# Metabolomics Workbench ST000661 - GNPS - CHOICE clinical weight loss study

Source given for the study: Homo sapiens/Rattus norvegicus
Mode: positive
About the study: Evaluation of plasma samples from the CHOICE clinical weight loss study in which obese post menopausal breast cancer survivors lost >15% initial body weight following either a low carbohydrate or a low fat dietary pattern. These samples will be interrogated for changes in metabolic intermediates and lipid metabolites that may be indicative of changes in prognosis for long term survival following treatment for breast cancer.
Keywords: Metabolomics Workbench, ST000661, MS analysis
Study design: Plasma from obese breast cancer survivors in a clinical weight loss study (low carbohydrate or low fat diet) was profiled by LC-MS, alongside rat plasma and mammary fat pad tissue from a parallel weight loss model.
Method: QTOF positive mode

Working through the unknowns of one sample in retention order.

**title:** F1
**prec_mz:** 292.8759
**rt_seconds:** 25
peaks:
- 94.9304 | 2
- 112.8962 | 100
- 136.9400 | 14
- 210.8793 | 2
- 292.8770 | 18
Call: Probably not a sample metabolite as such: salt cluster ion, C2H6O6ClPNaK2+.

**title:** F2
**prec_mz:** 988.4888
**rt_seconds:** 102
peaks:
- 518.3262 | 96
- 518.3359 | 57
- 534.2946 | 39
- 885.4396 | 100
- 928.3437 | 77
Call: Ion formula probably C51H67N9NaO10+.

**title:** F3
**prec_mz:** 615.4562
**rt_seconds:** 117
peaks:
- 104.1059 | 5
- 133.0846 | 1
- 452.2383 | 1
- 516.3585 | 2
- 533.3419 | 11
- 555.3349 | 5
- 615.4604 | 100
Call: Composition C36H64NaO6+; not identified further. Another ion of the same compound would help confirm this.

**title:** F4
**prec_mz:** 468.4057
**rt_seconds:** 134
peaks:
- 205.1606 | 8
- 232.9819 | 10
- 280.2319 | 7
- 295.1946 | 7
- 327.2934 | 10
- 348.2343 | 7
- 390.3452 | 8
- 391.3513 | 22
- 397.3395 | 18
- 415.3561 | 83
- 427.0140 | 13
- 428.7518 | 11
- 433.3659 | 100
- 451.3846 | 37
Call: Ion C28H54NO4+, likely [M+NH4]+ of C28H50O4; structure open. A better scan would help confirm this.
Peak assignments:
  415.3561 C28H47O2+ loss of 2 H2O + NH3
  433.3659 C28H49O3+ loss of H2O + NH3

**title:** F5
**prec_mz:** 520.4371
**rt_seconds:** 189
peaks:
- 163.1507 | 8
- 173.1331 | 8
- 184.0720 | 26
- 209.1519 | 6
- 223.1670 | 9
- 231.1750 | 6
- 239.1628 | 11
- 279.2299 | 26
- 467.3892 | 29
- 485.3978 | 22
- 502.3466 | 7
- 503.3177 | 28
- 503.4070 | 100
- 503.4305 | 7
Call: Fragments with one fitting formula: 173.1331 C13H17+. No formula scored well. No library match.

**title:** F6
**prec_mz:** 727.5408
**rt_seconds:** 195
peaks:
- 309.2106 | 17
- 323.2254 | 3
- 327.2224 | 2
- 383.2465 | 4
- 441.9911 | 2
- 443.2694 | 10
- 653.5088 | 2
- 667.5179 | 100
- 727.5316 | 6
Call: Ranked ion formulas (unconfirmed): C38H81O8P2+ 0.10. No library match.

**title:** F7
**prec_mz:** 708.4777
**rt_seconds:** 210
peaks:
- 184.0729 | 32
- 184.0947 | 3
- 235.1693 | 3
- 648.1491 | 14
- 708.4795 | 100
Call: Ion formula probably C36H71NO10P+. Class: Glycerophospholipids.
Peak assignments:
  184.0729 C5H15NO4P+
  235.1693 C15H23O2+
  708.4795 C36H71NO10P+ (precursor)

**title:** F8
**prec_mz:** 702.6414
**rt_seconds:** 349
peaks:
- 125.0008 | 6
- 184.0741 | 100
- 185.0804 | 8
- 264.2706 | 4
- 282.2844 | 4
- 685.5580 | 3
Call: Ranked ion formulas (unconfirmed): C45H84NO4+ 0.16. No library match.

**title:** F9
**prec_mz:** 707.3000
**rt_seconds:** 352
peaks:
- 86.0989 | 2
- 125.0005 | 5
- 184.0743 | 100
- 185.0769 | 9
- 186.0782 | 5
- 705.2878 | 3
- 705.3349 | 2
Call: No formula scored well. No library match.

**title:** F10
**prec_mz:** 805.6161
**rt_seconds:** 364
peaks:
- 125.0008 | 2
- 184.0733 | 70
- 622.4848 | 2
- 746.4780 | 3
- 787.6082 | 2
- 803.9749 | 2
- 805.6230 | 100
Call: Ion C47H86N2O6P+, likely [M+H]+ of C47H85N2O6P; structure open. A better scan would help confirm this.
Peak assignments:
  184.0733 C5H15NO4P+
  805.6230 C47H86N2O6P+ (precursor)

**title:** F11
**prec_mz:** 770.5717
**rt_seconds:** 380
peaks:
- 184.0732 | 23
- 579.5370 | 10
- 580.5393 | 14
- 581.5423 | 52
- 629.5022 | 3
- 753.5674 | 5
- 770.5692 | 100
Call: Ion formula probably C43H81NO8P+. A better scan would help confirm this.
Peak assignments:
  184.0732 C5H15NO4P+
  579.5370 C37H71O4+
  770.5692 C43H81NO8P+ (precursor)

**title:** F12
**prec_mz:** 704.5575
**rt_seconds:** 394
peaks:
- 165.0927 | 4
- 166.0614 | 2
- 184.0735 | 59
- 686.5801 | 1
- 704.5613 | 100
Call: Ion C39H79NO7P+, likely [M+H]+ of C39H78NO7P; structure open. Class: Glycerophospholipids.
Peak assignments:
  184.0735 C5H15NO4P+
  704.5613 C39H79NO7P+ (precursor)

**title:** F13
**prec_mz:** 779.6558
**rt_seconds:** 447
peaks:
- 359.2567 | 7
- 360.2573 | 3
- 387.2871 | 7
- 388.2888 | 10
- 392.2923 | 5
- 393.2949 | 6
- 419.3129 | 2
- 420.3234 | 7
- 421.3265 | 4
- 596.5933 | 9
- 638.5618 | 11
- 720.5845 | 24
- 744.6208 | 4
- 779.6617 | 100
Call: Neutral losses: H2O + NH3 to 744.6208, C3H9N to 720.5845. No formula scored well. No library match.

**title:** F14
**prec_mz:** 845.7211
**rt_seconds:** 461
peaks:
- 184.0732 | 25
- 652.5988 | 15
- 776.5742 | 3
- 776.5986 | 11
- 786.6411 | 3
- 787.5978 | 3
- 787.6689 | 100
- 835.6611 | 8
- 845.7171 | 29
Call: Ion formula probably C48H97N2O9+. Another ion of the same compound would help confirm this.
Peak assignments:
  184.0732 C9H12O4+•
  787.6689 C46H91O9+ loss of C2H6N2
  845.7171 C48H97N2O9+ (precursor)

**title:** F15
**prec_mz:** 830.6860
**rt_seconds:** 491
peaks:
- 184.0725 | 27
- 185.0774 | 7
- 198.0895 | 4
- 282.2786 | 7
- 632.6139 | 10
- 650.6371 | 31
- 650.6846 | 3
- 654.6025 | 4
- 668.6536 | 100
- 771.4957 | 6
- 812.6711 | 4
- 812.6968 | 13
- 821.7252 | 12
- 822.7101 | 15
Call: Ion formula probably C51H92NO7+.
Peak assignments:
  184.0725 C9H12O4+•
  282.2786 C18H36NO+
  632.6139 C45H78N+
  650.6371 C46H82O+•
  654.6025 C40H80NO5+
  668.6536 C42H86NO4+

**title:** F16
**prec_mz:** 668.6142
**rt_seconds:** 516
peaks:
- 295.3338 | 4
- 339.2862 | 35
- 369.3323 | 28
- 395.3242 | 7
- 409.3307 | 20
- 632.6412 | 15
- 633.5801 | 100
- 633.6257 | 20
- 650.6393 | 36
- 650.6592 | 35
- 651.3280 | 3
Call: Neutral losses: H2O + NH3 to 633.5801, HCl to 632.6412. No formula scored well. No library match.

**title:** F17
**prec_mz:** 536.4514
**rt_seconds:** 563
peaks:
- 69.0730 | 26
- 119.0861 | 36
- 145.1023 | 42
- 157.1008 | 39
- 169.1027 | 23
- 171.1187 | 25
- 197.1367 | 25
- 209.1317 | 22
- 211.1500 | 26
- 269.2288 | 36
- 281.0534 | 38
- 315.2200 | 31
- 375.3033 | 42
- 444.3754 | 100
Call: Fragments with one fitting formula: 157.1008 C12H13+, 119.0861 C9H11+. No formula scored well. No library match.

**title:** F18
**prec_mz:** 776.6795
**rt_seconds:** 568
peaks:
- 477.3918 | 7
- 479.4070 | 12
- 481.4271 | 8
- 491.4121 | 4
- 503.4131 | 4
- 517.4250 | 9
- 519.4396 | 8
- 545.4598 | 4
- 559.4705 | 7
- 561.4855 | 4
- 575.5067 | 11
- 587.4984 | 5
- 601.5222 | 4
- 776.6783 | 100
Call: Composition C48H90NO6+; not identified further.
Peak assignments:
  477.3918 C30H53O4+
  481.4271 C30H57O4+
  491.4121 C31H55O4+
  517.4250 C33H57O4+
  519.4396 C33H59O4+
  545.4598 C35H61O4+
  559.4705 C36H63O4+
  561.4855 C36H65O4+
  575.5067 C37H67O4+
  601.5222 C39H69O4+
  776.6783 C48H90NO6+ (precursor)

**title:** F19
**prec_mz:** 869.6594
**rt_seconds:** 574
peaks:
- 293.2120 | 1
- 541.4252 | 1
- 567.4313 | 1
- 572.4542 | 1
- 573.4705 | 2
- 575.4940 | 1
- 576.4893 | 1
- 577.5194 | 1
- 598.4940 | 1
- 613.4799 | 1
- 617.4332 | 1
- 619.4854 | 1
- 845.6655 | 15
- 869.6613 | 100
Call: Ion formula probably C55H90NaO6+.
Peak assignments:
  293.2120 C18H29O3+
  619.4854 C43H64NaO+
  869.6613 C55H90NaO6+ (precursor)

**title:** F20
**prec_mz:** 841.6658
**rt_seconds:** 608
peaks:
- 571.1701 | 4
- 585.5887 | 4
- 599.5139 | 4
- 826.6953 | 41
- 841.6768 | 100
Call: Composition C51H94KO6+; not identified further. Another ion of the same compound would help confirm this.

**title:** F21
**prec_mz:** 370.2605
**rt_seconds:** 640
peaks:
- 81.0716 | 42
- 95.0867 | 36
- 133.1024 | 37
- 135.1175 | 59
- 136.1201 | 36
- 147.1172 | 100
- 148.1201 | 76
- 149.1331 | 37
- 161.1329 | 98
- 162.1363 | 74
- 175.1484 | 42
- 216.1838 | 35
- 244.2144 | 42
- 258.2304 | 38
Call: Fragments with one fitting formula: 161.1329 C12H17+, 149.1331 C11H17+, 147.1172 C11H15+, 135.1175 C10H15+. No formula scored well. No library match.

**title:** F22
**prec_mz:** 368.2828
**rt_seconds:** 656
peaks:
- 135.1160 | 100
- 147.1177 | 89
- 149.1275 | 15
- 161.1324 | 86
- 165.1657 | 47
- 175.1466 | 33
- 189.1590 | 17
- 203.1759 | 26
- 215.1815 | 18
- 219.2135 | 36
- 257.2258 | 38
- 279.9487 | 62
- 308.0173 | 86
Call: Fragments with one fitting formula: 161.1324 C12H17+, 147.1177 C11H15+. No formula scored well. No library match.

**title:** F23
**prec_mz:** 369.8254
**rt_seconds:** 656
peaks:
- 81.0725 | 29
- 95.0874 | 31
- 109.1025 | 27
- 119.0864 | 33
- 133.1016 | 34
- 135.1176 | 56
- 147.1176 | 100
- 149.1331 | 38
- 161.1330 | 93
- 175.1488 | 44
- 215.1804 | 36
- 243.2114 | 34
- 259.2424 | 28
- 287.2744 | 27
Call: Fragments with one fitting formula: 161.1330 C12H17+, 149.1331 C11H17+, 147.1176 C11H15+, 135.1176 C10H15+, 133.1016 C10H13+, 119.0864 C9H11+. No formula scored well. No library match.

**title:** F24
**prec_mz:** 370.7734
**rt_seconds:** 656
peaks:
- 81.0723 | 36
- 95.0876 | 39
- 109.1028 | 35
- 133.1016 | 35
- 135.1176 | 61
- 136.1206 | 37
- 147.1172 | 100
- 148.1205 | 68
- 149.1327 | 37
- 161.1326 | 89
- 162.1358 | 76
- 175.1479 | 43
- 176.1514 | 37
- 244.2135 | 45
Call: Fragments with one fitting formula: 161.1326 C12H17+, 149.1327 C11H17+, 147.1172 C11H15+, 135.1176 C10H15+, 133.1016 C10H13+. No formula scored well. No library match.

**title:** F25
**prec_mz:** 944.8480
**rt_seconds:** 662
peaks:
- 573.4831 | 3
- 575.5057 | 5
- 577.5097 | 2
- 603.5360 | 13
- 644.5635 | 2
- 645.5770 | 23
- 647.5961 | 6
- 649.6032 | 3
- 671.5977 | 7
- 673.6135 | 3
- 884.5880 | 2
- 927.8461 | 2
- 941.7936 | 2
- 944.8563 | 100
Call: Ion formula probably C60H112NO6+. The selected precursor is its M+2 isotope peak.
